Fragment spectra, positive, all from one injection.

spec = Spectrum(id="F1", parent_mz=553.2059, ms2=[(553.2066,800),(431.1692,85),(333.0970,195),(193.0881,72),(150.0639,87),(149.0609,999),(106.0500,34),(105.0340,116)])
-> Likely formula C28H34O10 ([M+Na]+, ion C28H34NaO10+). Eluted at 6.8 min.
Assigned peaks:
  553.2066 = C28H34NaO10+ (precursor)
  193.0881 = C11H13O3+
  149.0609 = C9H9O2+
  105.0340 = C7H5O+
Candidates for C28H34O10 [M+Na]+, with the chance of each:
  30% bis[2-(2-benzoyloxyethoxy)ethyl] hexanedioate, O=C(CCCCC(=O)OCCOCCOC(=O)c1ccccc1)OCCOCCOC(=O)c1ccccc1
  70% other

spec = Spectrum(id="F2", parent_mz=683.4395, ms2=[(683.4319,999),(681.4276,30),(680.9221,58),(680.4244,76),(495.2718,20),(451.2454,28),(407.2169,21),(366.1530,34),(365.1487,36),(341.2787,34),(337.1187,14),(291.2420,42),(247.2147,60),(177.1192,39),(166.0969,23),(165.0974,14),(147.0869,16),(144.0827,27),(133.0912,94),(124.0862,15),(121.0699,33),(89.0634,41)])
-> Ion formula probably C35H64NaO11+. This scan alone may not settle the call. Eluted at 6.9 min.

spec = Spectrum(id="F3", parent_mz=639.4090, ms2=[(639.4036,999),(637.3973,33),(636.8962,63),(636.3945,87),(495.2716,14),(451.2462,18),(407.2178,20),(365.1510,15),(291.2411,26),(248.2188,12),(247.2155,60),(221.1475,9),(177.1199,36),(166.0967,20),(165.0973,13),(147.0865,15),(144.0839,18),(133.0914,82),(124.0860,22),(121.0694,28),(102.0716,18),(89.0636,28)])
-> Ion formula probably C33H60NaO10+. This scan alone may not settle the call. Eluted at 7.0 min.

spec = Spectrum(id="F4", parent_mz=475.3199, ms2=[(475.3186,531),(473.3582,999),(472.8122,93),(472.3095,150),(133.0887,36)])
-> Ion formula probably C27H43N2O5+. The call may need more than this one scan. Some main peaks are unassigned, so the spectrum may be mixed. Eluted at 7.2 min.

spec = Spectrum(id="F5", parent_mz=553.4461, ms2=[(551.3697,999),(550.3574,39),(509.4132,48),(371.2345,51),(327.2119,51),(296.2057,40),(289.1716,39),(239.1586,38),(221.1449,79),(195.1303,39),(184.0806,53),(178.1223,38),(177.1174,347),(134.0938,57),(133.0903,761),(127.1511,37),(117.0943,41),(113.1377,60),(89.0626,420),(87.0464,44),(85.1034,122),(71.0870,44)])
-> Ion formula probably C28H61N2O8+. This ion alone may not settle the call. Some main peaks are unassigned, so the spectrum may be mixed. Eluted at 7.2 min.

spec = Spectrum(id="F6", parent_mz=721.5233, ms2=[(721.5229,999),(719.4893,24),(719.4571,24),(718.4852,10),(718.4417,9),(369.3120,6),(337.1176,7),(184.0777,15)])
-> Ion formula probably C40H74NaO9+. This ion alone may not settle the call. Eluted at 7.8 min.

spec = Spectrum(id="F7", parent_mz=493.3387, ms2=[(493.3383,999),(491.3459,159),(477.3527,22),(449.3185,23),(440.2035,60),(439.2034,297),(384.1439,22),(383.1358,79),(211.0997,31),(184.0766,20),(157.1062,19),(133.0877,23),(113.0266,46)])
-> Ion formula probably C29H46N2NaO3+. This ion alone may not settle the call. Eluted at 8.0 min.

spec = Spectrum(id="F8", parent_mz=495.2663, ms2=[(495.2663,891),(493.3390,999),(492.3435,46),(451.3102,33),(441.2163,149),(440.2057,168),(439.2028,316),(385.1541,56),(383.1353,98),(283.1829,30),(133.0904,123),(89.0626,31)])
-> Composition C30H40O4P+; not identified further. This scan alone may not settle the call. Eluted at 8.0 min.

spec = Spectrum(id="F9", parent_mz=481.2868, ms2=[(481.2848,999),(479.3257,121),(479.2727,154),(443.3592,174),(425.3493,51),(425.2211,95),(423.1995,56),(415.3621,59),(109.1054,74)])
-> Ion formula probably C32H37N2O2+. This scan alone may not settle the call. Eluted at 8.2 min.

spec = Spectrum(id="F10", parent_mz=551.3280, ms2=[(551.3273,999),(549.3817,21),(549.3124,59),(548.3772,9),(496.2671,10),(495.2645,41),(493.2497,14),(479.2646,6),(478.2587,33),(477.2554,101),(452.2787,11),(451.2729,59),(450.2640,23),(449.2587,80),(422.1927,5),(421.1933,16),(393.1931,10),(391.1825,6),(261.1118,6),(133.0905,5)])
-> Ion formula probably C33H44FN2O4+. This scan alone may not settle the call. Eluted at 8.4 min.
Assigned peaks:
  551.3273 = C33H44FN2O4+ (precursor)
  495.2645 = C29H36FN2O4+
  493.2497 = C29H34FN2O4+
  477.2554 = C29H34FN2O3+
  421.1933 = C25H26FN2O3+
  391.1825 = C24H24FN2O2+
  261.1118 = C15H17O4+
Candidates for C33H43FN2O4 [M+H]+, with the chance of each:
  27% Cc1nc2c(cc(C3CCC(C)(C)CC3)n2C)c(-c2cc(F)c3c(c2C)CCCO3)c1C(OC(C)(C)C)C(=O)O
  73% other

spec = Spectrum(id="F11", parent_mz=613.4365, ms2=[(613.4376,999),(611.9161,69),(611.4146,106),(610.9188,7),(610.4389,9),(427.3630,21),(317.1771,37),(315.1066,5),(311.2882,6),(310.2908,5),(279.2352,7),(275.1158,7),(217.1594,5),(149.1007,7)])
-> Ion formula probably C32H62NaO9+. This ion alone may not settle the call. Eluted at 8.5 min.

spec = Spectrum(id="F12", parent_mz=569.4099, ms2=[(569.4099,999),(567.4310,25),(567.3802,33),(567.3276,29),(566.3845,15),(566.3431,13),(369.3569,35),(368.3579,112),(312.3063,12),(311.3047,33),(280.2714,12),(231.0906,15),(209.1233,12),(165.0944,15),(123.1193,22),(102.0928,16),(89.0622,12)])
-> Ion formula probably C30H58NaO8+. This ion alone may not settle the call. Eluted at 8.5 min.

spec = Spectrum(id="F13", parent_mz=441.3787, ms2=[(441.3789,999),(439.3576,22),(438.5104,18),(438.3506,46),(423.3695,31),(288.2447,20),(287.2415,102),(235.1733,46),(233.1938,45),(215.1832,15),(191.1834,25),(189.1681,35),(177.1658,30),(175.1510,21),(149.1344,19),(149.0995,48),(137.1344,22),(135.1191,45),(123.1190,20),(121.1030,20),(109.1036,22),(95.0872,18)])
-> Ion formula probably C30H49O2+. This scan alone may not settle the call. Eluted at 8.9 min.

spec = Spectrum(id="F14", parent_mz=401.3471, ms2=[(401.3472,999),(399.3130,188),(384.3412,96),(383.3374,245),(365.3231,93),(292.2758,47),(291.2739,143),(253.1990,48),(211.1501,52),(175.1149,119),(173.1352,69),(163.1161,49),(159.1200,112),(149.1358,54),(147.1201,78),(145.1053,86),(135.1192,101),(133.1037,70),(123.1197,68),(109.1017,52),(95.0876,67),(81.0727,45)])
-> Ion formula probably C27H45O2+. This scan alone may not settle the call. Eluted at 8.9 min.

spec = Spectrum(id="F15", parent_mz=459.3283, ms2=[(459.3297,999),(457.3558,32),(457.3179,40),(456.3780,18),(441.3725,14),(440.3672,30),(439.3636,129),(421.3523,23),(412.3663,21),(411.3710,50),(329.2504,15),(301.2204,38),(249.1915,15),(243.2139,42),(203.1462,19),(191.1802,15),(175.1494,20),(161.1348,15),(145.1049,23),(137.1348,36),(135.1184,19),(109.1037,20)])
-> Ion formula probably C30H44NaO2+. This ion alone may not settle the call. Eluted at 8.9 min.

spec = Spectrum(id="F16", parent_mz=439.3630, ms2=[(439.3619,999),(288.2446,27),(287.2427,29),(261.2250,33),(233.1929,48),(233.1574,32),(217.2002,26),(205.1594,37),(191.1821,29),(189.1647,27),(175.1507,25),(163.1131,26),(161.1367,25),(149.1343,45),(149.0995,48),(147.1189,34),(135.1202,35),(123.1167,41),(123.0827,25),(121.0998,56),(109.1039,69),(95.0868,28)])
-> Likely formula C30H46O2 ([M+H]+, ion C30H47O2+). This scan alone may not settle the call. Eluted at 9.1 min.
Assigned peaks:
  439.3619 = C30H47O2+ (precursor)
  261.2250 = C18H29O+
  233.1929 = C16H25O+
  205.1594 = C14H21O+
  191.1821 = C14H23+
  189.1647 = C14H21+
  175.1507 = C13H19+
  163.1131 = C11H15O+
  149.1343 = C11H17+
  147.1189 = C11H15+
  123.1167 = C9H15+
  123.0827 = C8H11O+
  121.0998 = C9H13+
  95.0868 = C7H11+
Candidates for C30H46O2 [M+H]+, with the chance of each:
  5% Olean-12-ene-3,11-dione, CC1(C)CCC2(C)CCC3(C)C(=CC(=O)C4C5(C)CCC(=O)C(C)(C)C5CCC43C)C2C1
  5% CC1CCC2(C)CCC3(C)C(=CC(=O)C4C5(C)CCC(=O)C(C)(C)C5CCC43C)C2C1C
  90% other

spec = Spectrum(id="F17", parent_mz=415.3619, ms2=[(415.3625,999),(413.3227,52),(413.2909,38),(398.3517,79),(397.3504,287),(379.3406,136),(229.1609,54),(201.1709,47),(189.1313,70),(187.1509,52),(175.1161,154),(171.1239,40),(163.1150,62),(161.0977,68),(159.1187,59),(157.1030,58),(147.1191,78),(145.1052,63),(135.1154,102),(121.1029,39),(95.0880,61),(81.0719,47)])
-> Ion formula probably C28H47O2+. This scan alone may not settle the call. Eluted at 9.1 min.
Assigned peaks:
  415.3625 = C28H47O2+ (precursor)
  397.3504 = C28H45O+
  379.3406 = C28H43+
  229.1609 = C16H21O+
  187.1509 = C14H19+
  161.0977 = C11H13O+
  159.1187 = C12H15+
  157.1030 = C12H13+
  147.1191 = C11H15+
  135.1154 = C10H15+
  121.1029 = C9H13+
  81.0719 = C6H9+
Candidates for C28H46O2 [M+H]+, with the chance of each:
  15% 7-Ketocampesterol, CC(C)C(C)CCC(C)C1CCC2C3C(=O)C=C4CC(O)CCC4(C)C3CCC12C
  8% CCC(CCCC1CCC2C3C(=O)C=C4CC(O)CCC4(C)C3CCC12C)C(C)C
  4% CC(CCCC(C)(C)C)C1CCC2C3C(=O)C=C4CC(O)CCC4(C)C3CCC12C
  73% other

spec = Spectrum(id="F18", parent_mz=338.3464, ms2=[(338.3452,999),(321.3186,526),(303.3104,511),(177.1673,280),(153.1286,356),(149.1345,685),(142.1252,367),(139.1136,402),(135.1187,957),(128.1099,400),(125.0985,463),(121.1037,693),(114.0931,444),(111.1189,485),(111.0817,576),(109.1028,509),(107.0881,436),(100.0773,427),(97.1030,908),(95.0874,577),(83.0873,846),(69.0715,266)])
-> Tentatively the lipid FA 22:1 amide (C22H43NO, [M+H]+). Eluted at 9.2 min.
Assigned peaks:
  338.3452 = C22H44NO+ (precursor)
  321.3186 = C22H41O+
  153.1286 = C10H17O+
  149.1345 = C11H17+
  139.1136 = C9H15O+
  135.1187 = C10H15+
  114.0931 = C6H12NO+
  111.1189 = C8H15+
  111.0817 = C7H11O+
  109.1028 = C8H13+
  100.0773 = C5H10NO+
  97.1030 = C7H13+
  95.0874 = C7H11+
  83.0873 = C6H11+
  69.0715 = C5H9+

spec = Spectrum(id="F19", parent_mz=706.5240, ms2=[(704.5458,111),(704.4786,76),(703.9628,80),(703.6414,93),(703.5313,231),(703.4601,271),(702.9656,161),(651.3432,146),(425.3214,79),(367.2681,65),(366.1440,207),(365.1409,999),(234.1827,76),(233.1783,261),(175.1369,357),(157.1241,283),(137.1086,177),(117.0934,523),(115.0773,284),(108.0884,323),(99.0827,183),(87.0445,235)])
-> Ion formula probably C41H73NO6P+. This ion alone may not settle the call. Eluted at 9.2 min.

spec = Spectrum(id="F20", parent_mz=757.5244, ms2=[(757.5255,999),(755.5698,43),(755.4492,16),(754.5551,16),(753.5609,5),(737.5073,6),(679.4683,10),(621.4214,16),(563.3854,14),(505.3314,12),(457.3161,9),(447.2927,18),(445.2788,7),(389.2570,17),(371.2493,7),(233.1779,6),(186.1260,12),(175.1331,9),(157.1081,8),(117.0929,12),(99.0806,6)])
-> Ion formula probably C42H75N2NaO6P+. This ion alone may not settle the call. Eluted at 9.4 min.

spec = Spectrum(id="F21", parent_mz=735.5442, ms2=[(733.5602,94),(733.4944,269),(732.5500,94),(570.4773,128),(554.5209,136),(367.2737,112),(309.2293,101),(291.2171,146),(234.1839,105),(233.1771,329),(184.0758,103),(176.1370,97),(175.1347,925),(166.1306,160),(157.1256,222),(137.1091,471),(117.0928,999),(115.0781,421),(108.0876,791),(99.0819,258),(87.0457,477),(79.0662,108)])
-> Ion formula probably C42H76N2O6P+. This scan alone may not settle the call. Eluted at 9.4 min.
Assigned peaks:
  234.1839 = C15H24NO+
  117.0928 = C6H13O2+
  99.0819 = C6H11O+
  87.0457 = C4H7O2+

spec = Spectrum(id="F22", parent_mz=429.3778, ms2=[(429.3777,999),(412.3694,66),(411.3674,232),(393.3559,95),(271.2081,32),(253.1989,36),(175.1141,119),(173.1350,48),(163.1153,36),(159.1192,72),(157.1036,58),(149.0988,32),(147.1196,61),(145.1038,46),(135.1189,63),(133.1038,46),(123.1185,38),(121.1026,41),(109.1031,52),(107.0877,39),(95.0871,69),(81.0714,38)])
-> Tentatively CCC(CCC(C)C1CCC2C3C(=O)C=C4CC(O)CCC4(C)C3CCC12C)C(C)C or a related isomer (C29H48O2, [M+H]+). Likely class: Steroids and steroid derivatives. Eluted at 9.4 min.
Assigned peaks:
  429.3777 = C29H49O2+ (precursor)
  411.3674 = C29H47O+
  393.3559 = C29H45+
  271.2081 = C19H27O+
  175.1141 = C12H15O+
  173.1350 = C13H17+
  159.1192 = C12H15+
  157.1036 = C12H13+
  135.1189 = C10H15+
  123.1185 = C9H15+
  121.1026 = C9H13+
  109.1031 = C8H13+
  107.0877 = C8H11+
  95.0871 = C7H11+
  81.0714 = C6H9+
Candidates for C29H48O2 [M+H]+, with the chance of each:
  35% CCC(CCC(C)C1CCC2C3C(=O)C=C4CC(O)CCC4(C)C3CCC12C)C(C)C
  7% CCC(CCC(C)C1CCC2C3C(C=O)=C4CC(O)CCC4(C)C3CCC12C)C(C)C
  5% Stigmastane-3,6-dione, CCC(CCC(C)C1CCC2C3CC(=O)C4CC(=O)CCC4(C)C3CCC12C)C(C)C
  53% other

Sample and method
Organism: Homo sapiens
Mass spectrometer: maXis
Preparation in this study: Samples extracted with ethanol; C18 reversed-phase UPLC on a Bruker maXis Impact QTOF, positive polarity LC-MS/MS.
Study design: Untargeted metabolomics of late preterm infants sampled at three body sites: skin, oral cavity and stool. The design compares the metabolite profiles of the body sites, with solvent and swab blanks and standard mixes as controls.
Clinical group: healthy late preterm infant
Method: C18 RP-UPLC maXis Impact positive mode
Material: skin swab
